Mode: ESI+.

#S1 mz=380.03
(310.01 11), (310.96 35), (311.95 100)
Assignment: Likely inorganic or metal-containing ion. This scan alone may not settle the call. Retention 16.8 min. CE 35.

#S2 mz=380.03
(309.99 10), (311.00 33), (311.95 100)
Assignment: Likely inorganic or metal-containing ion. This scan alone may not settle the call. Retention 16.7 min. CE 35.

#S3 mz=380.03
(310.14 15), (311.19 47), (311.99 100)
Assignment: Likely inorganic or metal-containing ion. This scan alone may not settle the call. Retention 16.6 min. CE 35.

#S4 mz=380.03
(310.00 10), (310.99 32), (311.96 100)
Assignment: Likely inorganic or metal-containing ion. This scan alone may not settle the call. Retention 16.5 min. CE 35.

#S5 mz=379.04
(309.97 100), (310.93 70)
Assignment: Likely inorganic or metal-containing ion. This scan alone may not settle the call. Retention 16.8 min. CE 35.

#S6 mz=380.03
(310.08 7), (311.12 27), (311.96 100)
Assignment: Likely inorganic or metal-containing ion. This scan alone may not settle the call. Retention 16.7 min. CE 35.

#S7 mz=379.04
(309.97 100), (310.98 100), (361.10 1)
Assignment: Likely inorganic or metal-containing ion. This scan alone may not settle the call. Retention 16.8 min. CE 35.

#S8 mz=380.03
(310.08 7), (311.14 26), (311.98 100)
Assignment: Likely inorganic or metal-containing ion. This scan alone may not settle the call. Retention 16.7 min. CE 35.

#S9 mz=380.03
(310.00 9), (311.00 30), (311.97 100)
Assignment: Likely inorganic or metal-containing ion. This scan alone may not settle the call. Retention 16.6 min. CE 35.

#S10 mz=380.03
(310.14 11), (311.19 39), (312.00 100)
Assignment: Likely inorganic or metal-containing ion. This scan alone may not settle the call. Retention 16.6 min. CE 35.

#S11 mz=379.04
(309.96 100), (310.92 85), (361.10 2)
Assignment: Likely inorganic or metal-containing ion. This scan alone may not settle the call. Retention 16.7 min. CE 35.

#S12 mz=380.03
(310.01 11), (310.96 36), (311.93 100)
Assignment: Likely inorganic or metal-containing ion. This scan alone may not settle the call. Retention 16.8 min. CE 35.

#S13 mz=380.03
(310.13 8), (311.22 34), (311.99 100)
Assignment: Likely inorganic or metal-containing ion. This scan alone may not settle the call. Retention 16.6 min. CE 35.

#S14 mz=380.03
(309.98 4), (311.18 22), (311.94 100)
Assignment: Likely inorganic or metal-containing ion. This scan alone may not settle the call. Retention 16.5 min. CE 35.

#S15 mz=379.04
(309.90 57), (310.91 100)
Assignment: Likely inorganic or metal-containing ion. This scan alone may not settle the call. Retention 16.7 min. CE 35.

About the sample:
Study organism: Spinacia oleracea
MS platform: LTQ-FT (Thermo Fisher Scientific)
Sample metadata: treatment: UV cut film; organism: Spinacia oleracea; cultivar: Nihon; tissue: leaf
